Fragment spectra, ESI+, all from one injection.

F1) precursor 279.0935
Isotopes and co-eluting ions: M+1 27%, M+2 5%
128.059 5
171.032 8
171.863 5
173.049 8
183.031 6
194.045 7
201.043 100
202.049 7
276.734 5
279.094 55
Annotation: Composition C18H16OP+; not identified further. A better scan would help confirm this. Some main peaks are unassigned, so the spectrum may be mixed. It comes off at 641 s. Collision energy 15.

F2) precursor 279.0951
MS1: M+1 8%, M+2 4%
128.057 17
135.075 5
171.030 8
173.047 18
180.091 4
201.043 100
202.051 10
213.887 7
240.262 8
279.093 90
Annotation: [M+H]+ of C18H15OP; best candidate, uncertain: Triphenylphosphine oxide, O=P(c1ccccc1)(c1ccccc1)c1ccccc1. Class: Benzene and substituted derivatives. (p = 0.62). It comes off at 638 s. Collision energy 15.
Chance of each structure for C18H15OP [M+H]+: 62% Triphenylphosphine oxide, O=P(c1ccccc1)(c1ccccc1)c1ccccc1; 38% something else
Peak formulas, by exact mass: 201.043: C12H10OP+; 279.093: precursor

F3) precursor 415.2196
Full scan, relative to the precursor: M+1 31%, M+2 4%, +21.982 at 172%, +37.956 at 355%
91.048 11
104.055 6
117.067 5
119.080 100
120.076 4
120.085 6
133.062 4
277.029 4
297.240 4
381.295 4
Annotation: Tentative composition C18H31N4O7+. The call may need more than this one scan. (p = 0.80). It comes off at 641 s. Collision energy 15.
Chance of each structure for C18H30N4O7 [M+H]+: 7% CCC(C)C(NC(=O)C(CCC(=O)O)NC(=O)CNC(=O)C1CCCN1)C(=O)O (in silico); 7% CC(C)CC(NC(=O)C(CCC(=O)O)NC(=O)CNC(=O)C1CCCN1)C(=O)O (in silico); 86% something else
Peak formulas, by exact mass: 91.048: C2H7N2O2+; 117.067: C4H9N2O2+; 119.080: C4H11N2O2+; 120.076: C3H10N3O2+

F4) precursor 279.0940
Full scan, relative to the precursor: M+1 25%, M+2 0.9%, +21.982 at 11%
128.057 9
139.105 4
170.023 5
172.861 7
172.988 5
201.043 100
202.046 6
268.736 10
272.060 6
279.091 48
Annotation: [M+H]+ of C18H15OP; best candidate, uncertain: Triphenylphosphine oxide, O=P(c1ccccc1)(c1ccccc1)c1ccccc1. Class: Benzene and substituted derivatives. (p = 0.62). It comes off at 644 s. Collision energy 15.
Chance of each structure for C18H15OP [M+H]+: 62% Triphenylphosphine oxide, O=P(c1ccccc1)(c1ccccc1)c1ccccc1; 3% 2-diphenylphosphanylphenol, Oc1ccccc1P(c1ccccc1)c1ccccc1; 3% 5-phenyl-7,8-dihydrobenzo[b]phosphindole 5-oxide, O=P1(c2ccccc2)C2=CCCC=C2c2ccccc21; 32% something else
Peak formulas, by exact mass: 201.043: C12H10OP+; 279.091: precursor

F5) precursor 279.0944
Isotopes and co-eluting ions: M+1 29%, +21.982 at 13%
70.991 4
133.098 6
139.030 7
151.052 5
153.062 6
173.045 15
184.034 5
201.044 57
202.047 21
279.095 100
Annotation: [M+H]+ of C18H15OP; best candidate, uncertain: Triphenylphosphine oxide, O=P(c1ccccc1)(c1ccccc1)c1ccccc1. Class: Benzene and substituted derivatives. (p = 0.62). It comes off at 640 s. Collision energy 15.
Chance of each structure for C18H15OP [M+H]+: 62% Triphenylphosphine oxide, O=P(c1ccccc1)(c1ccccc1)c1ccccc1; 38% something else
Peak formulas, by exact mass: 139.030: C7H8OP+; 201.044: C12H10OP+; 279.095: precursor

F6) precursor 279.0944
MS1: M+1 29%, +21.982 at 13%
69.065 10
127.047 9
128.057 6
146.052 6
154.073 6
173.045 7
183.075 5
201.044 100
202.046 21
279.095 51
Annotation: [M+H]+ of C18H15OP; best candidate, uncertain: Triphenylphosphine oxide, O=P(c1ccccc1)(c1ccccc1)c1ccccc1. Class: Benzene and substituted derivatives. A better scan would help confirm this. (p = 0.58). It comes off at 639 s. Collision energy 15.
Chance of each structure for C18H15OP [M+H]+: 58% Triphenylphosphine oxide, O=P(c1ccccc1)(c1ccccc1)c1ccccc1; 42% something else
Peak formulas, by exact mass: 201.044: C12H10OP+; 279.095: precursor

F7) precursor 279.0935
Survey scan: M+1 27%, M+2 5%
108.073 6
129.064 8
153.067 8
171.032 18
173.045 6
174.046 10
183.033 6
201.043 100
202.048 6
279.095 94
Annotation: [M+H]+ of C18H15OP; best candidate, uncertain: Triphenylphosphine oxide, O=P(c1ccccc1)(c1ccccc1)c1ccccc1. Class: Benzene and substituted derivatives. (p = 0.62). It comes off at 642 s. Collision energy 15.
Chance of each structure for C18H15OP [M+H]+: 62% Triphenylphosphine oxide, O=P(c1ccccc1)(c1ccccc1)c1ccccc1; 38% something else
Peak formulas, by exact mass: 201.043: C12H10OP+; 279.095: precursor

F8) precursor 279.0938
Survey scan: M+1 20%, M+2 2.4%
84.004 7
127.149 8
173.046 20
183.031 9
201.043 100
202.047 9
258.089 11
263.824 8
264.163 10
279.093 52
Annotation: Tentative composition C18H16OP+. Some main peaks are unassigned, so the spectrum may be mixed. It comes off at 643 s. Collision energy 15.

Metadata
Instrument: Waters SYNAPT G2-S
